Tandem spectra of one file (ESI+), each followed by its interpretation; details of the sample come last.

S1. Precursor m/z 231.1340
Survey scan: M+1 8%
84.081 , 728 <C5H10N+>
126.092 , 1000 <C7H12NO+>
144.103 , 66 <C7H14NO2+ (C3H5NO2 lost)>
185.129 , 27
189.123 , 151 <C8H17N2O3+ (C2H2O lost)>
190.107 , 22
213.076 , 20
213.123 , 92 <C10H17N2O3+ (H2O lost)>
231.134 , 126 <precursor>
Interpretation: [M+H]+ of C10H18N2O4, probably N,N'-Diacetyl-lysine, CC(=O)NCCCCC(NC(C)=O)C(=O)O. Class: Carboxylic acids and derivatives. Estimated probability 0.77. Elutes at 5.7 min.
Chance of each structure for C10H18N2O4 [M+H]+: N,N'-Diacetyl-lysine, CC(=O)NCCCCC(NC(C)=O)C(=O)O (0.77); something else (0.23)

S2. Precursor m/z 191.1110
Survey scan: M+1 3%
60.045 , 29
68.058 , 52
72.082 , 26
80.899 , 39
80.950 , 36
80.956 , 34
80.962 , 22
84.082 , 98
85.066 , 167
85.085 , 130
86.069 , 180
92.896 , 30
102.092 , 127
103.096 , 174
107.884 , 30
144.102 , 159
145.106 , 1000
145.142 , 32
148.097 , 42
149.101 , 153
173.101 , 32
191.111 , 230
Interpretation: The ion is C8H16NO4+. What was isolated is the M+1 isotope of that ion. Elutes at 5.8 min.

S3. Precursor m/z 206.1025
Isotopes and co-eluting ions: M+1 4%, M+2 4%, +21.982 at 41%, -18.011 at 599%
55.055 , 46
58.938 , 41
60.045 , 82 <C2H6NO+>
72.012 , 38
74.984 , 45
75.094 , 38
76.040 , 39
81.967 , 41
82.066 , 66 <C5H8N+>
83.050 , 173 <C5H7O+>
84.045 , 208 <C4H6NO+>
86.061 , 52 <C4H8NO+>
107.886 , 48
110.061 , 64 <C6H8NO+ (C2H8O4 lost)>
111.045 , 281 <C6H7O2+ (C2H9NO3 lost)>
115.055 , 80
118.065 , 459
126.055 , 271 <C6H8NO2+ (C2H8O3 lost)>
128.071 , 269 <C6H10NO2+ (C2H6O3 lost)>
129.055 , 64 <C6H9O3+ (C2H7NO2 lost)>
130.065 , 646
132.081 , 69
136.076 , 46
143.074 , 48
146.061 , 187
146.081 , 74 <C6H12NO3+ (C2H4O2 lost)>
148.939 , 38
154.198 , 55
159.072 , 41
160.076 , 609
160.098 , 39
170.059 , 43
170.081 , 1000 <C8H12NO3+ (2 H2O lost)>
188.071 , 509
188.092 , 364 <C8H14NO4+ (H2O lost)>
206.103 , 246 <precursor>
Interpretation: Ion C8H16NO5+, likely [M+H]+ of C8H15NO5; structure open. Estimated probability 0.84. Elutes at 5.9 min.
Chance of each structure for C8H15NO5 [M+H]+: 2-(Acetylamino)-2,6-Dideoxy-Alpha-Galactopyranose, CC(=O)NC1C(O)OC(C)C(O)C1O (0.35); 1-Deoxy-N-acetylglucosamine, CC(=O)NC1COC(CO)C(O)C1O (0.08); 4-acetamido-4,6-dideoxy-galactose, CC(=O)NC1C(C)OC(O)C(O)C1O (0.07); something else (0.50)

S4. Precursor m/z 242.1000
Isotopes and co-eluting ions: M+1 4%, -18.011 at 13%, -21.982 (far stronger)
58.940 , 6
62.940 , 5
78.058 , 6
78.068 , 7
78.093 , 7
83.061 , 12
107.888 , 8
112.037 , 40 <C3H7NNaO2+>
120.839 , 5
128.071 , 19 <C6H10NO2+>
153.052 , 42 <C6H10NaO3+ (C3H7NO2 lost)>
161.849 , 5
224.089 , 64 <C9H15NNaO4+ (H2O lost)>
242.100 , 1000 <precursor>
Interpretation: [M+Na]+ of C9H17NO5, probably pantothenic acid, CC(C)(CO)C(O)C(=O)NCCC(=O)O. Estimated probability 0.81. Elutes at 6.0 min.
Chance of each structure for C9H17NO5 [M+Na]+: pantothenic acid, CC(C)(CO)C(O)C(=O)NCCC(=O)O (0.81); something else (0.19)

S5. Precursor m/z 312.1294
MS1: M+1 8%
70.066 , 87 <C4H8N+>
110.035 , 136 <C4H4N3O+>
135.030 , 20
137.082 , 26
153.041 , 27
180.088 , 1000 <C7H10N5O+>
197.128 , 24
213.124 , 56 <C10H17N2O3+ (C2HN3O2 lost)>
Interpretation: Likely N2,N2-Dimethylguanosine, CN(C)c1nc2c(ncn2C2OC(CO)C(O)C2O)c(=O)[nH]1 or a close isomer (C12H17N5O5, [M+H]+). Class: Purine nucleosides. Estimated probability 0.75. Elutes at 6.1 min.
Chance of each structure for C12H17N5O5 [M+H]+: N2,N2-Dimethylguanosine, CN(C)c1nc2c(ncn2C2OC(CO)C(O)C2O)c(=O)[nH]1 (0.38); something else (0.62)

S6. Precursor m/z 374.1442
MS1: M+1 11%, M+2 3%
65.039 , 21
67.055 , 30
83.050 , 54 <C5H7O+>
86.097 , 21
91.055 , 40
95.050 , 26
111.044 , 41 <C6H7O2+>
119.050 , 31
123.044 , 705 <C7H7O2+>
129.055 , 34
137.060 , 34
139.039 , 37
147.044 , 22
157.049 , 45 <C7H9O4+>
165.055 , 1000 <C9H9O3+>
175.060 , 37
339.107 , 97 <C16H19O8+ (H2O + NH3 lost)>
357.118 , 689 <C16H21O9+ (NH3 lost)>
374.145 , 55 <precursor>
Interpretation: Best ion formula, uncertain: C16H24NO9+. Estimated probability 0.69. Elutes at 6.1 min.

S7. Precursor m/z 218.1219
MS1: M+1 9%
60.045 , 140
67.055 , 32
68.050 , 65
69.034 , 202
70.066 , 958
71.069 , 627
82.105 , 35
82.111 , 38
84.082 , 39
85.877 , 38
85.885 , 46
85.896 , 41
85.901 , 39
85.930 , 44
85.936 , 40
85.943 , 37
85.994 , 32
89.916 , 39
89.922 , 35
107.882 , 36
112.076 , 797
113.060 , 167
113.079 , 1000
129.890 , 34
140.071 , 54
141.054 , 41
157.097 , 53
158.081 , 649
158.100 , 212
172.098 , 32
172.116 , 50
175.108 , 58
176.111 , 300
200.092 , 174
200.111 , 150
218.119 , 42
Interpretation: Ion C9H17N2O4+, likely [M+H]+ of C9H16N2O4; structure open. Class: Carboxylic acids and derivatives. What was isolated is the M+1 isotope of that ion. Estimated probability 0.93. Elutes at 6.3 min.

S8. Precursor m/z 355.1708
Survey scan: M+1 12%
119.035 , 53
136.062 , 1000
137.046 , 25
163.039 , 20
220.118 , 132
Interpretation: Fragments with one fitting formula: 136.062 C5H6N5+, 119.035 C5H3N4+. No formula scored well. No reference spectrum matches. Elutes at 6.4 min.

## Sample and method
Organism: Homo sapiens
Instrument: Thermo Q Exactive HF hybrid Orbitrap
Study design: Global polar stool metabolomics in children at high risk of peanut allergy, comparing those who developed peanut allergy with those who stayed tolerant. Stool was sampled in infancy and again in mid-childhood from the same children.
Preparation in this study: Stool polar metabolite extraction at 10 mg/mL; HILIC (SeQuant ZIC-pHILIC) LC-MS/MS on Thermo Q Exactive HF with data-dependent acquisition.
This injection: material: feces; time: infancy; clinical group: peanut allergic; allergic infant: Allergic infant
Data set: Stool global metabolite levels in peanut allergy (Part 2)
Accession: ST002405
